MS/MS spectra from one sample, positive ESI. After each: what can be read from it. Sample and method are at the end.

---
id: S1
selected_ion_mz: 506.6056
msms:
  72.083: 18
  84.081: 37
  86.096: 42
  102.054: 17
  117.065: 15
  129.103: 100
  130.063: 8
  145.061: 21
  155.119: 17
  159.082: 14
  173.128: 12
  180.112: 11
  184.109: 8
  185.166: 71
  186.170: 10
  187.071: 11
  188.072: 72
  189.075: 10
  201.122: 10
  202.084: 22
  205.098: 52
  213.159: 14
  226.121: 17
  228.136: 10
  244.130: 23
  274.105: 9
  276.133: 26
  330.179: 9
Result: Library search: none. No formula scored well. Small ions: 155.119 C8H15N2O+, 145.061 C5H9N2O3+, 86.096 C5H12N+, 84.081 C5H10N+. RT = 3.0 min

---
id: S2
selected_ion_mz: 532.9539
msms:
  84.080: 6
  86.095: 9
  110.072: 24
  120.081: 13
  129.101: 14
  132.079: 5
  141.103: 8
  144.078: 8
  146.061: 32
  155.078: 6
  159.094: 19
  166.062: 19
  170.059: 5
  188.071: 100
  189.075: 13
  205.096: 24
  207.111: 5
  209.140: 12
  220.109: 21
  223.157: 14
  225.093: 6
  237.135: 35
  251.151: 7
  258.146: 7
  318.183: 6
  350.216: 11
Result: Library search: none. No formula scored well. Small ions: 141.103 C7H13N2O+, 120.081 C8H10N+. RT = 3.6 min

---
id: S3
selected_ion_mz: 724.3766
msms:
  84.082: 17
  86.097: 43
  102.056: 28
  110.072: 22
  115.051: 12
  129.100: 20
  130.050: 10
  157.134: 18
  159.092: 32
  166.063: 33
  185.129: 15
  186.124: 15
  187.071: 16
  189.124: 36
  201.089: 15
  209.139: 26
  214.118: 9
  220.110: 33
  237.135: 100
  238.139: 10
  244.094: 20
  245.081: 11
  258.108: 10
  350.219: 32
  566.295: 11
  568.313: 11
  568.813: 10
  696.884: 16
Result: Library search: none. No formula scored well. Small ions: 159.092 C10H11N2+, 130.050 C5H8NO3+, 115.051 C4H7N2O2+, 102.056 C4H8NO2+, 86.097 C5H12N+, 84.082 C5H10N+. RT = 3.7 min

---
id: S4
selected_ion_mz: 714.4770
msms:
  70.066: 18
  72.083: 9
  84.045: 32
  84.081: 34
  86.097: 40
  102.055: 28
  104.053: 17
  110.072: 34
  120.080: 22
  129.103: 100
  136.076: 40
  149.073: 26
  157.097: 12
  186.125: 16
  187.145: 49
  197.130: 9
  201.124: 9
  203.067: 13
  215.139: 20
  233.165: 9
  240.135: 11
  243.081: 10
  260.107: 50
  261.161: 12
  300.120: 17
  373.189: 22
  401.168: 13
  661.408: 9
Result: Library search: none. No formula scored well. Small ions: 136.076 C8H10NO+, 102.055 C4H8NO2+, 86.097 C5H12N+, 84.081 C5H10N+, 84.045 C4H6NO+, 70.066 C4H8N+. RT = 3.9 min

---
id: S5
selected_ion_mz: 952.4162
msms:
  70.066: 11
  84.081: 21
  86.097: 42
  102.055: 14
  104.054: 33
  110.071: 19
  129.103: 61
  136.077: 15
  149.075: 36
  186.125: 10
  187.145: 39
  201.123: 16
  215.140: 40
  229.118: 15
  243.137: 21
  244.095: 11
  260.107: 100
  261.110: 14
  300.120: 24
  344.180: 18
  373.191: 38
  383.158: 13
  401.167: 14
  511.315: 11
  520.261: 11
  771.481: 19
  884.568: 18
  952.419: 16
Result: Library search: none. No formula scored well. Small ions: 136.077 C8H10NO+, 129.103 C6H13N2O+, 110.071 C5H8N3+, 102.055 C4H8NO2+, 86.097 C5H12N+, 84.081 C5H10N+, 70.066 C4H8N+. RT = 4.0 min

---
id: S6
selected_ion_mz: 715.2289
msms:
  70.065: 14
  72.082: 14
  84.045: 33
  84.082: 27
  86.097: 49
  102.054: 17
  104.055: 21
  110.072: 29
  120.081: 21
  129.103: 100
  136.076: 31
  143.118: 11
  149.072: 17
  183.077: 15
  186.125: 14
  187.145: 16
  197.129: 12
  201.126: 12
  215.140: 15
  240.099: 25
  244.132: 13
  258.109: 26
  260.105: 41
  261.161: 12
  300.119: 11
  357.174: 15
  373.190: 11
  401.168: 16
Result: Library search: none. No formula scored well. Small ions: 129.103 C6H13N2O+, 120.081 C8H10N+, 110.072 C5H8N3+, 86.097 C5H12N+, 84.082 C5H10N+, 84.045 C4H6NO+, 72.082 C4H10N+, 70.065 C4H8N+. RT = 4.0 min

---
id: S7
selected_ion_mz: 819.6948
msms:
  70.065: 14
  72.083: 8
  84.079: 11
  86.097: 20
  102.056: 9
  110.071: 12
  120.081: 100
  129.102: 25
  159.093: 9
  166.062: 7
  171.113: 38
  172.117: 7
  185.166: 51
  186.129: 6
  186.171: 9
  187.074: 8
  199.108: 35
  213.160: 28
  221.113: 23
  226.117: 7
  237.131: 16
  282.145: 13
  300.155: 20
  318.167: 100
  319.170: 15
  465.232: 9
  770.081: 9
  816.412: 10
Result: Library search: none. No formula scored well. Small ions: 159.093 C10H11N2+, 120.081 C8H10N+, 110.071 C5H8N3+, 102.056 C4H8NO2+, 86.097 C5H12N+, 70.065 C4H8N+. RT = 4.0 min

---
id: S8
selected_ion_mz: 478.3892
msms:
  85.029: 32  # C4H5O2+
  109.104: 6
  263.131: 5
  419.320: 6
  449.193: 5
  478.391: 100  # C29H52NO4+ precursor
Result: Tentative composition C29H52NO4+. Class: Fatty Acyls. Confidence 0.75. RT = 7.3 min

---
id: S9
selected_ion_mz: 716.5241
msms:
  95.086: 6  # C7H11+
  184.074: 100  # C5H15NO4P+
  575.503: 73
  576.507: 31
  577.518: 6
Result: Composition C39H75NO8P+; not identified further. This scan alone may not settle the call. Confidence 0.98. RT = 7.7 min

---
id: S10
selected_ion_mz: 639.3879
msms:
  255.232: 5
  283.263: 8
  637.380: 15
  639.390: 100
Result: Tentative composition C36H56NaO8+. RT = 8.2 min

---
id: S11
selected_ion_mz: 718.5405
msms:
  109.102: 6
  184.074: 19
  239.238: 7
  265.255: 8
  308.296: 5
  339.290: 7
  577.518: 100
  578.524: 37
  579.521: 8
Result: Composition C39H77NO8P+; not identified further. RT = 9.7 min

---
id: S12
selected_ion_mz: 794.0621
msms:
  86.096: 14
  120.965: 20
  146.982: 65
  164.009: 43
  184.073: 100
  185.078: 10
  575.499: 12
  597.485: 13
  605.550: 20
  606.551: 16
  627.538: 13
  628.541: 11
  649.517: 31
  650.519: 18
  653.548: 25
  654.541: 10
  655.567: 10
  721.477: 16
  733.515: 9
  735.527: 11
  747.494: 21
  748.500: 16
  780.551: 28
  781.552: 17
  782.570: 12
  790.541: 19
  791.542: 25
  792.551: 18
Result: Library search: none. No formula scored well. Small ions: 86.096 C5H12N+. RT = 9.9 min

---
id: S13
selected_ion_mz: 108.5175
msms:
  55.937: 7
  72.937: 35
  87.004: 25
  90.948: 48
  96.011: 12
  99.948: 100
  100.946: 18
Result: Reads as inorganic or metal-containing ion. This scan alone may not settle the call. Confidence 0.76. RT = 12.4 min

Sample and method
Sample origin: Mus musculus
MS platform: impact
Preparation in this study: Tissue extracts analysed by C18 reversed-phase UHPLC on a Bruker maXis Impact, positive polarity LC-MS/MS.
Method: C18 RP-UHPLC positive maXis Impact
Material: vagina
MassIVE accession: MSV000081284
